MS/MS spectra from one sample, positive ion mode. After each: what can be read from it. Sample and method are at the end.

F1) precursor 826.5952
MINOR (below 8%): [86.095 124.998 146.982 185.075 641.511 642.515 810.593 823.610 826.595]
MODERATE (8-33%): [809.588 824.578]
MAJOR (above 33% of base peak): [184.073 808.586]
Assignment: Tentatively the lipid PC 38:4;O (C46H84NO9P, [M+H]+). This spectrum alone may not be enough to confirm it. RT = 12.2 min.
Fragment ions: 184.073: C5H15NO4P+; 826.595: C46H85NO9P+ precursor

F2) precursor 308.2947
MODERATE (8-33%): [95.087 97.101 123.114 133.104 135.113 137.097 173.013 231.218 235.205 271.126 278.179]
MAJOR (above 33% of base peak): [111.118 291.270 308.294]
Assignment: Best ion formula, uncertain: C20H38NO+. RT = 9.7 min

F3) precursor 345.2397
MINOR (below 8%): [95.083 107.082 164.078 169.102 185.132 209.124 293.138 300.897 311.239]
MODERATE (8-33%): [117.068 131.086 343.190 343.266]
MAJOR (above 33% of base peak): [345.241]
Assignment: Formula: undetermined. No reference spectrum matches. RT = 9.5 min

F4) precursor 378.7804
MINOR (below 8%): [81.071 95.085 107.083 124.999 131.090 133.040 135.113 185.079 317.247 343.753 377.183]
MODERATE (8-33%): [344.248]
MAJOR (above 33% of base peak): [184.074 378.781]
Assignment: Low-mass fragments fit 135.113 C5H15N2O2+, 95.085 C7H11+. Formula: undetermined. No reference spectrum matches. RT = 11.1 min

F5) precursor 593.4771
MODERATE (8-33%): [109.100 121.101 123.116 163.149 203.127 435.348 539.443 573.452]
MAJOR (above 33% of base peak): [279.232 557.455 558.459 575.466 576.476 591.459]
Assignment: The ion is C36H65O6+. RT = 10.5 min

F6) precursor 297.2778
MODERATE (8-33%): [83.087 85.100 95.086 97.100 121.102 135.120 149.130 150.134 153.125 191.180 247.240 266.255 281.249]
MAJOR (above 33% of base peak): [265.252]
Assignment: Tentatively the lipid FA 18:1 methyl ester (C19H36O2, [M+H]+). RT = 11.9 min

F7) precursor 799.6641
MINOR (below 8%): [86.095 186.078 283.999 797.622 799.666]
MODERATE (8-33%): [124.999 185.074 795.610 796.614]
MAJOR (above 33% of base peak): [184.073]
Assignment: Probably SM 41:2;O2, C46H91N2O6P, as [M+H]+. RT = 12.7 min.
Fragment ions: 124.999: C2H6O4P+; 184.073: C5H15NO4P+; 799.666: C46H92N2O6P+ precursor

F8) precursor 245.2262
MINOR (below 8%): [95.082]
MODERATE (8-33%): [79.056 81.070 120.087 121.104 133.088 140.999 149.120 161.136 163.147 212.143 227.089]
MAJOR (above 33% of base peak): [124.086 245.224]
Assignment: The ion is C18H29+. A better scan would help confirm this. RT = 11.2 min

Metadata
Organism or sample type: Homo sapiens
Acquired on: maXis 4G
Preparation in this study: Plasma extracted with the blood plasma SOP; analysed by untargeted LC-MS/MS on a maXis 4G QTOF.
Material: blood plasma
Clinical group: liver cirrhosis
Project: Nobel twin study blood plasma
